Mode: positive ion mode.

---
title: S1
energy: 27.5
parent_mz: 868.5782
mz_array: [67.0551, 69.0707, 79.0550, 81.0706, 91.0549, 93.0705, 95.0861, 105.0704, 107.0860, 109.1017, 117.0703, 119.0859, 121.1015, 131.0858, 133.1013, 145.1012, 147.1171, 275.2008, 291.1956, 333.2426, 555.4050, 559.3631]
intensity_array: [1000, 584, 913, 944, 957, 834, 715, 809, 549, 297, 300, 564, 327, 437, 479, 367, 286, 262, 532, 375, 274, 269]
By mass alone: 147.1171 C11H15+, 145.1012 C11H13+, 133.1013 C10H13+, 131.0858 C10H11+, 121.1015 C9H13+, 119.0859 C9H11+, 117.0703 C9H9+, 109.1017 C8H13+, 107.0860 C8H11+, 105.0704 C8H9+, 95.0861 C7H11+, 93.0705 C7H9+, 91.0549 C7H7+. Commonly read as 91.0549 (benzyl or tropylium), though other structures fit. No formula scored well. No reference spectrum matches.

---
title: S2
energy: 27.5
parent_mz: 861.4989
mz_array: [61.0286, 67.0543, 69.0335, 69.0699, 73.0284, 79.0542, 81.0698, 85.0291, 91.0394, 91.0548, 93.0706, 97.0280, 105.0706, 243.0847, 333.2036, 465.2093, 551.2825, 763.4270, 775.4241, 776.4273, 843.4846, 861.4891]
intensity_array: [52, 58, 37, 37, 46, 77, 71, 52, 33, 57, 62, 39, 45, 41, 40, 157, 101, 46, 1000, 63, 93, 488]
By mass alone: 93.0706 C7H9+, 91.0548 C7H7+, 81.0698 C6H9+, 79.0542 C6H7+, 67.0543 C5H7+, 61.0286 C2H5O2+. No formula scored well. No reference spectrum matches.

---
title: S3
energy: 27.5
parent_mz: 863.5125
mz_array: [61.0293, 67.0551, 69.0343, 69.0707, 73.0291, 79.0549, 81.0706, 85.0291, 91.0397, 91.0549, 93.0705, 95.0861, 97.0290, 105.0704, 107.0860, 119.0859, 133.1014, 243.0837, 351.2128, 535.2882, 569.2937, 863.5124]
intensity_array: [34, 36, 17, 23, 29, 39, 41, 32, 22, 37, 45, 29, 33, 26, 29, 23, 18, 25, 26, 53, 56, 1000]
By mass alone: 133.1014 C10H13+, 119.0859 C9H11+, 107.0860 C8H11+, 105.0704 C8H9+, 97.0290 C5H5O2+, 95.0861 C7H11+, 93.0705 C7H9+, 91.0549 C7H7+, 85.0291 C4H5O2+. Commonly read as 91.0549 (benzyl or tropylium), though other structures fit. No formula scored well. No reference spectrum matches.

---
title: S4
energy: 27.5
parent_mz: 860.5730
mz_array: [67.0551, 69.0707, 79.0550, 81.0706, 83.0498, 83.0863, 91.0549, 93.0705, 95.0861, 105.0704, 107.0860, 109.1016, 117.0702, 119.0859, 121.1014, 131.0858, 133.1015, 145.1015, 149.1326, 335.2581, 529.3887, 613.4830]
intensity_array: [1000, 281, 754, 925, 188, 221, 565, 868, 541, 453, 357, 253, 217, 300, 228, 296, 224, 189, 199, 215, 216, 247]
By mass alone: 149.1326 C11H17+, 145.1015 C11H13+, 133.1015 C10H13+, 131.0858 C10H11+, 121.1014 C9H13+, 119.0859 C9H11+, 117.0702 C9H9+, 109.1016 C8H13+, 107.0860 C8H11+, 105.0704 C8H9+, 95.0861 C7H11+, 93.0705 C7H9+, 91.0549 C7H7+. Commonly read as 91.0549 (benzyl or tropylium), though other structures fit. No formula scored well. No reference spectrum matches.

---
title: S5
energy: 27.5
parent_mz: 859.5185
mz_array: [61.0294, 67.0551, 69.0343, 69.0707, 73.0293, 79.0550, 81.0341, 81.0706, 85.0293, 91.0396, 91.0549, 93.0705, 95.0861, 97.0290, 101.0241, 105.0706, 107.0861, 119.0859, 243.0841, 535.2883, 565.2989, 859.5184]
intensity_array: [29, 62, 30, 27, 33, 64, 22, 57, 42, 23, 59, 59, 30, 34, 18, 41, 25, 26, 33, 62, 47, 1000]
By mass alone: 119.0859 C9H11+, 107.0861 C8H11+, 105.0706 C8H9+, 97.0290 C5H5O2+, 95.0861 C7H11+, 93.0705 C7H9+, 91.0549 C7H7+, 91.0396 C3H7O3+, 81.0341 C5H5O+. Commonly read as 91.0549 (benzyl or tropylium), though other structures fit. No formula scored well. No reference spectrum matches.

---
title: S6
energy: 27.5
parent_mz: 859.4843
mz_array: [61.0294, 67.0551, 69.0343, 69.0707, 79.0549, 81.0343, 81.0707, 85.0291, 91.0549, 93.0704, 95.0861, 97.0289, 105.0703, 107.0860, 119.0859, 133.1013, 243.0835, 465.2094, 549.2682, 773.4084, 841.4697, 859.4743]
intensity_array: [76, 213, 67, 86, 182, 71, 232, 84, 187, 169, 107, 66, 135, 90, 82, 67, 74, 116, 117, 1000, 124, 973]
By mass alone: 133.1013 C10H13+, 119.0859 C9H11+, 107.0860 C8H11+, 105.0703 C8H9+, 97.0289 C5H5O2+, 95.0861 C7H11+, 93.0704 C7H9+, 91.0549 C7H7+, 85.0291 C4H5O2+. Commonly read as 91.0549 (benzyl or tropylium), though other structures fit. No formula scored well. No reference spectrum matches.

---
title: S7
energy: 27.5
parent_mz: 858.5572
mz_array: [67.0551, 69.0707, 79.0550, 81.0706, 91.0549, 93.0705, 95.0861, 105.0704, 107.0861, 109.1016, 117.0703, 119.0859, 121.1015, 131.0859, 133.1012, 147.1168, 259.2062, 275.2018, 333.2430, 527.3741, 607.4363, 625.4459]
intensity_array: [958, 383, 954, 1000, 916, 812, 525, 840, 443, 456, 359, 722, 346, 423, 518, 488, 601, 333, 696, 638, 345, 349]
Ion formula probably C45H80NO14+. (p = 0.81).
Peak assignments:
- m/z 333.2430 C21H33O3+
- m/z 275.2018 C18H27O2+
- m/z 259.2062 C18H27O+
- m/z 147.1168 C11H15+
- m/z 133.1012 C10H13+
- m/z 131.0859 C10H11+
- m/z 121.1015 C9H13+
- m/z 119.0859 C9H11+
- m/z 117.0703 C9H9+
- m/z 109.1016 C8H13+
- m/z 107.0861 C8H11+
- m/z 105.0704 C8H9+
- m/z 95.0861 C7H11+
- m/z 93.0705 C7H9+
- m/z 91.0549 C7H7+
- m/z 81.0706 C6H9+
- m/z 79.0550 C6H7+
- m/z 69.0707 C5H9+
- m/z 67.0551 C5H7+

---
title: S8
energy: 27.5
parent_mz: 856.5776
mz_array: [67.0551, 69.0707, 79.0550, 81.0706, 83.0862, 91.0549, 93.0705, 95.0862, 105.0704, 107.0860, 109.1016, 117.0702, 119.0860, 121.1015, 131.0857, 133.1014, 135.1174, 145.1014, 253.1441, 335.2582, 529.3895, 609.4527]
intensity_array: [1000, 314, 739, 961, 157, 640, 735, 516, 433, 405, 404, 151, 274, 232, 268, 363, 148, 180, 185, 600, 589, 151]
By mass alone: 145.1014 C11H13+, 135.1174 C10H15+, 133.1014 C10H13+, 131.0857 C10H11+, 121.1015 C9H13+, 119.0860 C9H11+, 117.0702 C9H9+, 109.1016 C8H13+, 107.0860 C8H11+, 105.0704 C8H9+, 95.0862 C7H11+, 93.0705 C7H9+, 91.0549 C7H7+. Commonly read as 91.0549 (benzyl or tropylium), though other structures fit. No formula scored well. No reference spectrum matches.

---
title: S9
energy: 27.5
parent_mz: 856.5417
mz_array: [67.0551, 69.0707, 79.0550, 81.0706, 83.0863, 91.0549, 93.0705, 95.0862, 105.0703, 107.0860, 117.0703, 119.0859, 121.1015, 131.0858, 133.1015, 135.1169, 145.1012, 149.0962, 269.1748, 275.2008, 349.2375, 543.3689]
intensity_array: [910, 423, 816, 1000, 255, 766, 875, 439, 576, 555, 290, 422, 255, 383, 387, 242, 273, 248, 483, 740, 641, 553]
By mass alone: 149.0962 C10H13O+, 145.1012 C11H13+, 135.1169 C10H15+, 133.1015 C10H13+, 131.0858 C10H11+, 121.1015 C9H13+, 119.0859 C9H11+, 117.0703 C9H9+, 107.0860 C8H11+, 105.0703 C8H9+, 95.0862 C7H11+, 93.0705 C7H9+, 91.0549 C7H7+. Commonly read as 91.0549 (benzyl or tropylium), though other structures fit. No formula scored well. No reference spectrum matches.

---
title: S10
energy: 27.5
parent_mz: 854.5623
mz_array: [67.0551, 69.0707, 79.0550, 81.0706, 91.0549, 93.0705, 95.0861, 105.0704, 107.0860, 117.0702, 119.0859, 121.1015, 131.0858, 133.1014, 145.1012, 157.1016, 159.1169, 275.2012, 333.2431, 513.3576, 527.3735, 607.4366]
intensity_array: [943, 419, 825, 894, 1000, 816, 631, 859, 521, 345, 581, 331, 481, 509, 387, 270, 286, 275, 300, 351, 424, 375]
By mass alone: 159.1169 C12H15+, 157.1016 C12H13+, 145.1012 C11H13+, 133.1014 C10H13+, 131.0858 C10H11+, 121.1015 C9H13+, 119.0859 C9H11+, 117.0702 C9H9+, 107.0860 C8H11+, 105.0704 C8H9+, 95.0861 C7H11+, 93.0705 C7H9+, 91.0549 C7H7+. Commonly read as 91.0549 (benzyl or tropylium), though other structures fit. No formula scored well. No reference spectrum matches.

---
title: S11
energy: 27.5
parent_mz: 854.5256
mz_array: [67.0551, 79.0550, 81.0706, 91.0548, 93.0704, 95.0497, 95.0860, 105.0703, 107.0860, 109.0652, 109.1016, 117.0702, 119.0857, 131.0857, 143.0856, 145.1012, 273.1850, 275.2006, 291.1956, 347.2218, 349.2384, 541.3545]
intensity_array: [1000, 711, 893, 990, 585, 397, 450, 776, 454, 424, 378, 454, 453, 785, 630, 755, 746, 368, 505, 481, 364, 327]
Ion formula probably C45H76NO14+. (p = 0.78).
Peak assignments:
- m/z 541.3545 C33H49O6+
- m/z 349.2384 C21H33O4+
- m/z 347.2218 C21H31O4+
- m/z 291.1956 C18H27O3+
- m/z 275.2006 C18H27O2+
- m/z 273.1850 C18H25O2+
- m/z 145.1012 C11H13+
- m/z 143.0856 C11H11+
- m/z 131.0857 C10H11+
- m/z 119.0857 C9H11+
- m/z 117.0702 C9H9+
- m/z 109.1016 C8H13+
- m/z 109.0652 C7H9O+
- m/z 107.0860 C8H11+
- m/z 105.0703 C8H9+
- m/z 95.0860 C7H11+
- m/z 95.0497 C6H7O+
- m/z 93.0704 C7H9+
- m/z 91.0548 C7H7+
- m/z 81.0706 C6H9+
- m/z 79.0550 C6H7+
- m/z 67.0551 C5H7+

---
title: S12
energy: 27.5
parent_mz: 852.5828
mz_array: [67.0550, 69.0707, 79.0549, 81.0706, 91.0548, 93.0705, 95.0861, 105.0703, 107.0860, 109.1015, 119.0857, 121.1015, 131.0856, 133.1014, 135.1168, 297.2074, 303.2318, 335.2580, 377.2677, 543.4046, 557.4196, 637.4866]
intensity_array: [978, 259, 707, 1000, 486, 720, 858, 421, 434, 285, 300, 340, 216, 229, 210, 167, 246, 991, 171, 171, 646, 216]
By mass alone: 135.1168 C10H15+, 133.1014 C10H13+, 131.0856 C10H11+, 121.1015 C9H13+, 119.0857 C9H11+, 109.1015 C8H13+, 107.0860 C8H11+, 105.0703 C8H9+, 95.0861 C7H11+, 93.0705 C7H9+, 91.0548 C7H7+. Commonly read as 91.0548 (benzyl or tropylium), though other structures fit. No formula scored well. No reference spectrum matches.

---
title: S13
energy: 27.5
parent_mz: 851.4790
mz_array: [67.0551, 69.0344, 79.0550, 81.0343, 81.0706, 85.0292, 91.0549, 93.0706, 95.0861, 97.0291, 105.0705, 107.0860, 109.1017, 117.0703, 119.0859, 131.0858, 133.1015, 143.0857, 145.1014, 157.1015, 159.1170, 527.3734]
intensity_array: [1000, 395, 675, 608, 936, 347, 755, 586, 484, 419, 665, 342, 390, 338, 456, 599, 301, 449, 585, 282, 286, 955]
Ion formula probably C45H71O15+. (p = 0.63).
Peak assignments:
- m/z 527.3734 C33H51O5+
- m/z 159.1170 C12H15+
- m/z 157.1015 C12H13+
- m/z 145.1014 C11H13+
- m/z 143.0857 C11H11+
- m/z 133.1015 C10H13+
- m/z 131.0858 C10H11+
- m/z 119.0859 C9H11+
- m/z 117.0703 C9H9+
- m/z 109.1017 C8H13+
- m/z 107.0860 C8H11+
- m/z 105.0705 C8H9+
- m/z 97.0291 C5H5O2+
- m/z 95.0861 C7H11+
- m/z 93.0706 C7H9+
- m/z 91.0549 C7H7+
- m/z 85.0292 C4H5O2+
- m/z 81.0706 C6H9+
- m/z 81.0343 C5H5O+
- m/z 79.0550 C6H7+
- m/z 69.0344 C4H5O+
- m/z 67.0551 C5H7+

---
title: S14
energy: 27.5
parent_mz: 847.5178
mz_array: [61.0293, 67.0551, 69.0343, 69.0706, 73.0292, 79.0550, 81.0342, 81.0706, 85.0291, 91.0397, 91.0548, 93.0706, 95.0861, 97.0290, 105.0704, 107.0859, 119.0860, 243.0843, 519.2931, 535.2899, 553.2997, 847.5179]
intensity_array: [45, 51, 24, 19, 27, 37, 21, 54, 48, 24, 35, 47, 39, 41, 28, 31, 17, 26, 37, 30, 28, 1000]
By mass alone: 119.0860 C9H11+, 107.0859 C8H11+, 105.0704 C8H9+, 97.0290 C5H5O2+, 95.0861 C7H11+, 91.0548 C7H7+, 85.0291 C4H5O2+. Commonly read as 91.0548 (benzyl or tropylium), though other structures fit. No formula scored well. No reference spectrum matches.

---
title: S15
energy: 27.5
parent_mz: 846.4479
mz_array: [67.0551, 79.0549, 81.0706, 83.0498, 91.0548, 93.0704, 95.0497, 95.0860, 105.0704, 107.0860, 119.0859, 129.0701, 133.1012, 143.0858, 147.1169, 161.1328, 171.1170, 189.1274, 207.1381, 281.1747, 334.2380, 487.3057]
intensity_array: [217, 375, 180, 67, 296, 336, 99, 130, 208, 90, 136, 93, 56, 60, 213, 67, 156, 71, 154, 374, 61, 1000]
Likely formula C41H64O17 ([M+NH4]+, ion C41H68NO17+). (p = 0.81).
Peak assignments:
- m/z 487.3057 C29H43O6+
- m/z 334.2380 C20H32NO3+
- m/z 281.1747 C16H25O4+
- m/z 207.1381 C13H19O2+
- m/z 189.1274 C13H17O+
- m/z 171.1170 C13H15+
- m/z 161.1328 C12H17+
- m/z 147.1169 C11H15+
- m/z 143.0858 C11H11+
- m/z 133.1012 C10H13+
- m/z 129.0701 C10H9+
- m/z 119.0859 C9H11+
- m/z 107.0860 C8H11+
- m/z 105.0704 C8H9+
- m/z 95.0860 C7H11+
- m/z 95.0497 C6H7O+
- m/z 93.0704 C7H9+
- m/z 91.0548 C7H7+
- m/z 83.0498 C5H7O+
- m/z 81.0706 C6H9+
- m/z 79.0549 C6H7+
- m/z 67.0551 C5H7+

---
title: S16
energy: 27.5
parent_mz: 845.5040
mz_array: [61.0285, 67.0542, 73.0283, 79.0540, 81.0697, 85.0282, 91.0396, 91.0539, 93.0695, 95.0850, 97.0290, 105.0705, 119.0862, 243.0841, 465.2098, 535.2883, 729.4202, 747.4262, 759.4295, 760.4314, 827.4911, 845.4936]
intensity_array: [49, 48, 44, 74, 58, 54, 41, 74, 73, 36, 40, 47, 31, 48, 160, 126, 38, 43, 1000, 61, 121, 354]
By mass alone: 93.0695 C7H9+, 91.0539 C7H7+, 85.0282 C4H5O2+, 81.0697 C6H9+, 79.0540 C6H7+. No formula scored well. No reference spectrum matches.

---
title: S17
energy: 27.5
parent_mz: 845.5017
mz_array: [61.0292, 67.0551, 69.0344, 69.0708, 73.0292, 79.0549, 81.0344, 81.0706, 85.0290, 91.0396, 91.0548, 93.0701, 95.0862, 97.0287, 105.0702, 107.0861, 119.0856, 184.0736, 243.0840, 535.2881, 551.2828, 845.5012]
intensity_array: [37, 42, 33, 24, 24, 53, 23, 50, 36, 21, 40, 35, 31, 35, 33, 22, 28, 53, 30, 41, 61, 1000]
By mass alone: 119.0856 C9H11+, 107.0861 C8H11+, 105.0702 C8H9+, 97.0287 C5H5O2+, 93.0701 C7H9+, 91.0548 C7H7+, 91.0396 C3H7O3+, 85.0290 C4H5O2+. Commonly read as 91.0548 (benzyl or tropylium), though other structures fit. No formula scored well. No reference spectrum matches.

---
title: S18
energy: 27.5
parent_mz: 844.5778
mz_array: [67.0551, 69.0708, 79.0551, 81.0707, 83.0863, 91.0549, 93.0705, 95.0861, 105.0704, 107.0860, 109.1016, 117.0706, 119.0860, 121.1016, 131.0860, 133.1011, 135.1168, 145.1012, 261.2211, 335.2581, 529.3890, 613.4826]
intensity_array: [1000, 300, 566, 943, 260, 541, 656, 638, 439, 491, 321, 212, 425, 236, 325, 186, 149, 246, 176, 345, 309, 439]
Ion formula probably C45H82NO13+. (p = 0.57).
Peak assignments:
- m/z 335.2581 C21H35O3+
- m/z 261.2211 C18H29O+
- m/z 145.1012 C11H13+
- m/z 135.1168 C10H15+
- m/z 133.1011 C10H13+
- m/z 131.0860 C10H11+
- m/z 121.1016 C9H13+
- m/z 119.0860 C9H11+
- m/z 117.0706 C9H9+
- m/z 109.1016 C8H13+
- m/z 107.0860 C8H11+
- m/z 105.0704 C8H9+
- m/z 95.0861 C7H11+
- m/z 93.0705 C7H9+
- m/z 91.0549 C7H7+
- m/z 83.0863 C6H11+
- m/z 81.0707 C6H9+
- m/z 79.0551 C6H7+
- m/z 69.0708 C5H9+
- m/z 67.0551 C5H7+

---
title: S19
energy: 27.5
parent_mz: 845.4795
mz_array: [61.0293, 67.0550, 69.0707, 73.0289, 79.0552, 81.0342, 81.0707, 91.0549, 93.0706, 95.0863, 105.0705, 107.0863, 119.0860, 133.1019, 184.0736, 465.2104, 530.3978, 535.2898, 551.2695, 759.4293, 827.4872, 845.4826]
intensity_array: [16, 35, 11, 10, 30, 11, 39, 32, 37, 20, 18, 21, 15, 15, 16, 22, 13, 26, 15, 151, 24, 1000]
By mass alone: 133.1019 C10H13+, 119.0860 C9H11+, 105.0705 C8H9+, 91.0549 C7H7+, 73.0289 C3H5O2+. Commonly read as 91.0549 (benzyl or tropylium), though other structures fit. No formula scored well. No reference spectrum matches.

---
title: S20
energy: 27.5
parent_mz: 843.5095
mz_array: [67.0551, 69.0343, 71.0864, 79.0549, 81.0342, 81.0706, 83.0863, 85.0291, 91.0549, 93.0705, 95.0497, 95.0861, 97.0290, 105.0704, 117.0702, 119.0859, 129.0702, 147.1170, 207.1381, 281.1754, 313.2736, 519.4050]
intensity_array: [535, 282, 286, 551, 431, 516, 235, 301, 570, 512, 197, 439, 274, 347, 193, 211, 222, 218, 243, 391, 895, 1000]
Losses from the precursor: C12H20O10 to 519.4050. By mass alone: 147.1170 C11H15+, 129.0702 C10H9+, 119.0859 C9H11+, 117.0702 C9H9+, 105.0704 C8H9+, 97.0290 C5H5O2+, 95.0861 C7H11+, 95.0497 C6H7O+, 93.0705 C7H9+, 91.0549 C7H7+. Commonly read as 91.0549 (benzyl or tropylium), though other structures fit. No formula scored well. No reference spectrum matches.

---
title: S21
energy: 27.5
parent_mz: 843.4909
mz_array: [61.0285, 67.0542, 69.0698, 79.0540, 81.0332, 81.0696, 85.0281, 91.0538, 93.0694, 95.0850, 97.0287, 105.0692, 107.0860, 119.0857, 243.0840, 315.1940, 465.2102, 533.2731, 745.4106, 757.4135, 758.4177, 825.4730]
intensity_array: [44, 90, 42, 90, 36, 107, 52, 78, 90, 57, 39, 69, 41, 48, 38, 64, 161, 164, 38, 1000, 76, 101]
By mass alone: 91.0538 C7H7+, 85.0281 C4H5O2+, 81.0696 C6H9+, 79.0540 C6H7+, 67.0542 C5H7+. No formula scored well. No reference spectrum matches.

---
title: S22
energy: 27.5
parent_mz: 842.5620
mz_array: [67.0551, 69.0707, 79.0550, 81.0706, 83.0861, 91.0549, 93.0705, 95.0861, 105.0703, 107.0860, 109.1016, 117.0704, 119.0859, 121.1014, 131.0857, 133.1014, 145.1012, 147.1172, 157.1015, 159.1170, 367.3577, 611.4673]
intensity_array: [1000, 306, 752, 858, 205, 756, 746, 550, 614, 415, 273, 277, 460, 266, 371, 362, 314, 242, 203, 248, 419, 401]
By mass alone: 159.1170 C12H15+, 157.1015 C12H13+, 147.1172 C11H15+, 145.1012 C11H13+, 133.1014 C10H13+, 131.0857 C10H11+, 121.1014 C9H13+, 119.0859 C9H11+, 117.0704 C9H9+, 109.1016 C8H13+, 107.0860 C8H11+, 105.0703 C8H9+, 95.0861 C7H11+, 93.0705 C7H9+, 91.0549 C7H7+, 83.0861 C6H11+. Commonly read as 91.0549 (benzyl or tropylium), though other structures fit. No formula scored well. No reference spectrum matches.

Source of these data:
Organism listed for the study: Saraca dives
MS platform: Q Exactive
Dataset: Reference metabolome of Saraca dives, several tissues, redundant spectra removed
